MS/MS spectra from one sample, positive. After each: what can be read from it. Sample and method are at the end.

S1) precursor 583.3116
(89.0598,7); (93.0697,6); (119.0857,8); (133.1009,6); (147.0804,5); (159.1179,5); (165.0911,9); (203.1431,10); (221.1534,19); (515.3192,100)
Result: Tentative composition C30H47O11+. Retention 314 s.

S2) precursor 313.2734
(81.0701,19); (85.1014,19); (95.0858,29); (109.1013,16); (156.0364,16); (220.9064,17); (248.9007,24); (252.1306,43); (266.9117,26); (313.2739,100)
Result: Tentative composition C19H37O3+. Retention 282 s.

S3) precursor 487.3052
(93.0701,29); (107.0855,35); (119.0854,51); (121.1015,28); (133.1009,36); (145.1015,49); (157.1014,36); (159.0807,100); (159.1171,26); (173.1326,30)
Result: Tentative composition C29H43O6+. Retention 316 s.
Peaks:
93.0701 C7H9+
107.0855 C8H11+
119.0854 C9H11+
133.1009 C10H13+
145.1015 C11H13+
157.1014 C12H13+
159.0807 C11H11O+
159.1171 C12H15+
173.1326 C13H17+

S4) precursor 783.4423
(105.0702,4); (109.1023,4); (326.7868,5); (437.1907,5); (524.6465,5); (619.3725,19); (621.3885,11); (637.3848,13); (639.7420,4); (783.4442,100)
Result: Mass differences fit C6H10O4 to 637.3848, C6H10O5 to 621.3885. Low-mass fragments fit 105.0702 C8H9+. Retention 266 s.

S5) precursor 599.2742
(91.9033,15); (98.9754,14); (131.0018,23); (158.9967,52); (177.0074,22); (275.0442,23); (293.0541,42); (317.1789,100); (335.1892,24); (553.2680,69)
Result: Tentative formulas, best first: C26H49O11P2+ 0.10. Mass differences fit CH2O2 to 553.2680. Retention 286 s.

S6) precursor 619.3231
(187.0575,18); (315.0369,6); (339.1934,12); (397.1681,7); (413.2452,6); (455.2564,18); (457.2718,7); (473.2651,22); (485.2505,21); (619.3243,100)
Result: Likely formula C35H48O8 ([M+Na]+, ion C35H48NaO8+). Retention 270 s.
Peaks:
187.0575 C6H12NaO5+
339.1934 C20H28NaO3+
413.2452 C27H34NaO2+
455.2564 C29H36NaO3+
457.2718 C29H38NaO3+
473.2651 C29H38NaO4+
485.2505 C26H38NaO7+
619.3243 C35H48NaO8+ (precursor)

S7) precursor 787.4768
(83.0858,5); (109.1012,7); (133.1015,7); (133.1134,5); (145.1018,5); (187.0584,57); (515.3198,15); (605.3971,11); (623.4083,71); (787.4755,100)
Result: Tentative composition C46H68NaO9+. Retention 313 s.
Peaks:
83.0858 C6H11+
109.1012 C8H13+
133.1015 C10H13+
145.1018 C11H13+
187.0584 C6H12NaO5+
605.3971 C40H54NaO3+
623.4083 C40H56NaO4+
787.4755 C46H68NaO9+ (precursor)

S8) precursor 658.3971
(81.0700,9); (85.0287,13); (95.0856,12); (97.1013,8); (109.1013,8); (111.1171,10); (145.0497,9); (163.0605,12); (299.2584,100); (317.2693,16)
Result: Tentative composition C30H60NO14+. Retention 271 s.
Peaks:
81.0700 C6H9+
85.0287 C4H5O2+
95.0856 C7H11+
97.1013 C7H13+
109.1013 C8H13+
111.1171 C8H15+
145.0497 C6H9O4+
163.0605 C6H11O5+
299.2584 C18H35O3+
317.2693 C18H37O4+

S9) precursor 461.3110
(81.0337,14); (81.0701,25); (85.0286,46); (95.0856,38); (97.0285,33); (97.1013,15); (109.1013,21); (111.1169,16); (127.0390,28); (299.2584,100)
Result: Tentative formulas, best first: C24H45O8+ 0.90. If right, neutral C24H44O8, [M+H]+. Under C24H45O8+: assigned ions: 299.2584 C18H35O3+, 127.0390 C6H7O3+, 111.1169 C8H15+, 109.1013 C8H13+, 97.1013 C7H13+, 97.0285 C5H5O2+, 95.0856 C7H11+, 85.0286 C4H5O2+, 81.0701 C6H9+, 81.0337 C5H5O+. Mass differences fit C6H10O5 to 299.2584. Retention 290 s.

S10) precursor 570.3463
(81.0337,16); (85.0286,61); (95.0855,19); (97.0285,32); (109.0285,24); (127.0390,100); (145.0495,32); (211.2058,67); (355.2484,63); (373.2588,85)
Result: [M+NH4]+ of C26H48O12; a weak lead is CCCCCCCCCCCCCC(=O)OCC1OC(OC2OC(CO)C(O)C(O)C2O)C(O)C(O)C1O or something close to it. Likely class: Saccharolipids. Retention 271 s.
Structure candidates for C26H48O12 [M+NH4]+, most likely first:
0.10 CCCCCCCCCCCCCC(=O)OCC1OC(OC2OC(CO)C(O)C(O)C2O)C(O)C(O)C1O
0.04 CCCCCCCCCCCCCC(=O)OCC1OC(OC2(CO)OC(CO)C(O)C2O)C(O)C(O)C1O
0.86 none of these
Peaks:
81.0337 C5H5O+
85.0286 C4H5O2+
95.0855 C7H11+
97.0285 C5H5O2+
109.0285 C6H5O2+
127.0390 C6H7O3+
145.0495 C6H9O4+
211.2058 C14H27O+
373.2588 C20H37O6+

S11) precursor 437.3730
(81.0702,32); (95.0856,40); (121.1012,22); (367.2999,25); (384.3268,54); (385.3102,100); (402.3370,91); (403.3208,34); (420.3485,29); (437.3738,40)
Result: Tentative composition C26H49N2O3+. This scan alone may not settle the call. Retention 302 s.
Peaks:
81.0702 C6H9+
95.0856 C7H11+
384.3268 C26H42NO+ loss of 2 H2O + NH3
402.3370 C26H44NO2+ loss of H2O + NH3
420.3485 C26H46NO3+ loss of NH3
437.3738 C26H49N2O3+ (precursor)

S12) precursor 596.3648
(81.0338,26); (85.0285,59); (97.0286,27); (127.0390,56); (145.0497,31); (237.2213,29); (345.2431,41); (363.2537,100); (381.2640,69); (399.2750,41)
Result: Likely formula C28H50O12 ([M+NH4]+, ion C28H54NO12+). Retention 278 s.
Peaks:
81.0338 C5H5O+
85.0285 C4H5O2+
97.0286 C5H5O2+
127.0390 C6H7O3+
145.0497 C6H9O4+
237.2213 C16H29O+
399.2750 C22H39O6+

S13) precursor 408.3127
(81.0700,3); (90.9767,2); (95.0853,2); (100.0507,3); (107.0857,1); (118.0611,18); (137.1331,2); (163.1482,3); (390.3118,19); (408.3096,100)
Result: Low-mass fragments fit 163.1482 C12H19+, 137.1331 C10H17+, 107.0857 C8H11+, 100.0507 C3H6N3O+, 95.0853 C7H11+, 81.0700 C6H9+. Retention 243 s.

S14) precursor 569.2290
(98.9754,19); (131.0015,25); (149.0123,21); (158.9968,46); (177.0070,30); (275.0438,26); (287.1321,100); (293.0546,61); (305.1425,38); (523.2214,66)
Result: Tentative formulas, best first: C24H43O11P2+ 0.16. Retention 254 s.

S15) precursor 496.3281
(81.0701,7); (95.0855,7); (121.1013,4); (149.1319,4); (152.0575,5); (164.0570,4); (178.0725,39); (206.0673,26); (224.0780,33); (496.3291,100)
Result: Low-mass fragments fit 149.1319 C11H17+, 95.0855 C7H11+, 81.0701 C6H9+. Retention 309 s.

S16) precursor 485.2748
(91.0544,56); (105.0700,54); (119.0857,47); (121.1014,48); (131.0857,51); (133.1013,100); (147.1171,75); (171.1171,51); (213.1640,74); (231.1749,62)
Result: Tentatively the lipid MGMG 16:4 (C25H40O9, [M+H]+). Retention 252 s.
Peaks:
91.0544 C7H7+
105.0700 C8H9+
119.0857 C9H11+
131.0857 C10H11+
133.1013 C10H13+
147.1171 C11H15+
171.1171 C13H15+
213.1640 C16H21+
231.1749 C16H23O+

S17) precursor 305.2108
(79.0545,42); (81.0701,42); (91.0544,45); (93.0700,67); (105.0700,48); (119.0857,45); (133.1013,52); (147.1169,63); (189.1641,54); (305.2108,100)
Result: Tentatively the lipid MG 16:4 (C19H30O4, [M+H-H2O]+). Retention 255 s.
Peaks:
79.0545 C6H7+
81.0701 C6H9+
91.0544 C7H7+
93.0700 C7H9+
105.0700 C8H9+
119.0857 C9H11+
133.1013 C10H13+
147.1169 C11H15+
189.1641 C14H21+
305.2108 C19H29O3+ (precursor)

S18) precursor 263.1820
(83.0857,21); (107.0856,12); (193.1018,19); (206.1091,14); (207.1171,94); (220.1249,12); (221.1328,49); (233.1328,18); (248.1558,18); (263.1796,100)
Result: Low-mass fragments fit 107.0856 C8H11+, 83.0857 C6H11+. Retention 241 s.

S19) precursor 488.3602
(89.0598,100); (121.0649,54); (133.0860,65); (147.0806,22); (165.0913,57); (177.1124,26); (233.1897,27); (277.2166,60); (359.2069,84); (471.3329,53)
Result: Likely CC(C)(C)CC(C)(C)c1ccc(OCCOCCOCCOCCOCCOCCO)cc1 (C26H46O7, [M+NH4]+). Likely class: Benzene and substituted derivatives. Retention 307 s.
Structure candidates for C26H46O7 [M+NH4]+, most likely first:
0.78 CC(C)(C)CC(C)(C)c1ccc(OCCOCCOCCOCCOCCOCCO)cc1
0.22 none of these
Peaks:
121.0649 C8H9O+
147.0806 C10H11O+
165.0913 C10H13O2+
233.1897 C16H25O+ (piece *CCOc1ccc(C(C)(C)CC(C)(C)C)cc1)
359.2069 C18H31O7+ (piece *c1ccc(OCCOCCOCCOCCOCCOCCO)cc1)
471.3329 C26H47O7+ loss of NH3

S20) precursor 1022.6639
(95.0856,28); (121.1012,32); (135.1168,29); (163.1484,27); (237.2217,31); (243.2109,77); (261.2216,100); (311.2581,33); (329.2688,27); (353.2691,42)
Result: Low-mass fragments fit 163.1484 C12H19+, 135.1168 C10H15+, 95.0856 C7H11+. Retention 288 s.

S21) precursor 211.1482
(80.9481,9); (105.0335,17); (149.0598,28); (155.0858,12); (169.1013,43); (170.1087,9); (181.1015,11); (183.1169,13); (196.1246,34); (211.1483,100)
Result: Tentative composition C16H19+. Retention 241 s.
Peaks:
155.0858 C12H11+ loss of C4H8
169.1013 C13H13+ loss of C3H6
170.1087 C13H14+•
181.1015 C14H13+ loss of C2H6
183.1169 C14H15+ loss of C2H4
196.1246 C15H16+•
211.1483 C16H19+ (precursor)

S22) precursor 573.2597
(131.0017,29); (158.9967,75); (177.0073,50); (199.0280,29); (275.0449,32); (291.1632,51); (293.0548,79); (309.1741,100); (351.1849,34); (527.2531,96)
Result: Tentative formulas, best first: C24H47O11P2+ 0.25. Mass differences fit CH2O2 to 527.2531. Retention 277 s.

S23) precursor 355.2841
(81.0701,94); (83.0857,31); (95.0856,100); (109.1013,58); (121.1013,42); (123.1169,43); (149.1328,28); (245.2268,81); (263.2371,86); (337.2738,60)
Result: Likely formula C21H38O4 ([M+H]+, ion C21H39O4+). Retention 274 s.
Peaks:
81.0701 C6H9+
83.0857 C6H11+
95.0856 C7H11+
109.1013 C8H13+
123.1169 C9H15+
149.1328 C11H17+
245.2268 C18H29+
263.2371 C18H31O+ loss of C3H8O3
337.2738 C21H37O3+ loss of H2O

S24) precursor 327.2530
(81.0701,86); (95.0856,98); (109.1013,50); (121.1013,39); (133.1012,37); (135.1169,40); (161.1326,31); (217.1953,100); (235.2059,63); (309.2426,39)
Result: Tentatively the lipid MG 16:2 (C19H34O4, [M+H]+). Retention 272 s.
Peaks:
81.0701 C6H9+
95.0856 C7H11+
109.1013 C8H13+
133.1012 C10H13+
135.1169 C10H15+
161.1326 C12H17+
217.1953 C16H25+
235.2059 C16H27O+ loss of C3H8O3
309.2426 C19H33O3+ loss of H2O

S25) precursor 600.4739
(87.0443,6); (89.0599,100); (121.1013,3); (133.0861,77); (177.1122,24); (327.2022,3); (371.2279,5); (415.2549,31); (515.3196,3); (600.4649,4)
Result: Low-mass fragments fit 133.0861 C6H13O3+, 89.0599 C4H9O2+, 87.0443 C4H7O2+. Retention 315 s.

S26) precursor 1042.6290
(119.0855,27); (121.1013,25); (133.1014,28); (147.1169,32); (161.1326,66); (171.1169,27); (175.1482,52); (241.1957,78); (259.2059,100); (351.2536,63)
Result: Low-mass fragments fit 171.1169 C13H15+, 161.1326 C12H17+, 147.1169 C11H15+, 133.1014 C10H13+, 119.0855 C9H11+. Retention 275 s.

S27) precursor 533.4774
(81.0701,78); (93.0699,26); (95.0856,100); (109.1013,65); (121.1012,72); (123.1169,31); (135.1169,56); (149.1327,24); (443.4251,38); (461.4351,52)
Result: Likely formula C31H64O6 ([M+H]+, ion C31H65O6+). Retention 295 s.
Peaks:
81.0701 C6H9+
93.0699 C7H9+
95.0856 C7H11+
109.1013 C8H13+
123.1169 C9H15+
135.1169 C10H15+
149.1327 C11H17+
443.4251 C31H55O+ loss of H10O5
461.4351 C31H57O2+ loss of H8O4

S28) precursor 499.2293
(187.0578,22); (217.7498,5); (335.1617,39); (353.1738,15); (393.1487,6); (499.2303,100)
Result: Tentative composition C26H36NaO8+. Retention 236 s.
Peaks:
187.0578 C6H12NaO5+
335.1617 C20H24NaO3+
353.1738 C20H26NaO4+
499.2303 C26H36NaO8+ (precursor)

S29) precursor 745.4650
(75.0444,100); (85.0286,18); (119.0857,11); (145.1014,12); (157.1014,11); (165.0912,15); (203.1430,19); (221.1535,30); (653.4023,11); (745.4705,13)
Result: Tentative composition C46H65O8+. Retention 278 s.
Peaks:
75.0444 C3H7O2+
85.0286 C4H5O2+
119.0857 C9H11+
145.1014 C11H13+
157.1014 C12H13+
165.0912 C10H13O2+
203.1430 C14H19O+
221.1535 C14H21O2+
653.4023 C39H57O8+ loss of C7H8
745.4705 C46H65O8+ (precursor)

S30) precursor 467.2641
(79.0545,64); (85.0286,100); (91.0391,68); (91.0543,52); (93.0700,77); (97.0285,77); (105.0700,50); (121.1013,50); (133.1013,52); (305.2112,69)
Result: Probably MGMG 16:4, C25H40O9, as [M+H-H2O]+. Retention 251 s.
Peaks:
79.0545 C6H7+
85.0286 C4H5O2+
91.0391 C3H7O3+
91.0543 C7H7+
93.0700 C7H9+
97.0285 C5H5O2+
105.0700 C8H9+
133.1013 C10H13+
305.2112 C19H29O3+

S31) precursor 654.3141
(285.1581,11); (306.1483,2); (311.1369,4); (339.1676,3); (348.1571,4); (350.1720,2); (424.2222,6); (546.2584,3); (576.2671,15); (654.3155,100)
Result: Mass differences fit C6H6 to 576.2671. Retention 251 s.

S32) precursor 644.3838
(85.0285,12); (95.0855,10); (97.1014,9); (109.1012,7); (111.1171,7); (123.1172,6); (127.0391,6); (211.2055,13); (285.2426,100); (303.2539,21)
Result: Tentative composition C29H58NO14+. Retention 258 s.
Peaks:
85.0285 C4H5O2+
95.0855 C7H11+
97.1014 C7H13+
109.1012 C8H13+
111.1171 C8H15+
123.1172 C9H15+
127.0391 C6H7O3+
211.2055 C14H27O+
285.2426 C17H33O3+
303.2539 C17H35O4+

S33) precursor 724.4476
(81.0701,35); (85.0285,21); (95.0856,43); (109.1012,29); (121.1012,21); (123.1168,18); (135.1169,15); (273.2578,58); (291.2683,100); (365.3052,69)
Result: Tentative formulas, best first: C35H66NO14+ 0.49. Low-mass fragments fit 135.1169 C10H15+, 123.1168 C9H15+, 109.1012 C8H13+, 95.0856 C7H11+, 85.0285 C4H5O2+, 81.0701 C6H9+. Retention 303 s.

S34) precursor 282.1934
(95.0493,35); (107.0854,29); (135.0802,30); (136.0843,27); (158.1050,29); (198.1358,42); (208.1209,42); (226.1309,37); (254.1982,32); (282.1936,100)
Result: Mass differences fit CO to 254.1982, C4H8 to 226.1309. Low-mass fragments fit 107.0854 C8H11+. Retention 235 s.

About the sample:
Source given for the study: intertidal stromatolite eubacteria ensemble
Acquired on: Q Exactive
Preparation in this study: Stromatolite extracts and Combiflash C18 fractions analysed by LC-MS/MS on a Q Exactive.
This injection: setting: intertidal pool
Project: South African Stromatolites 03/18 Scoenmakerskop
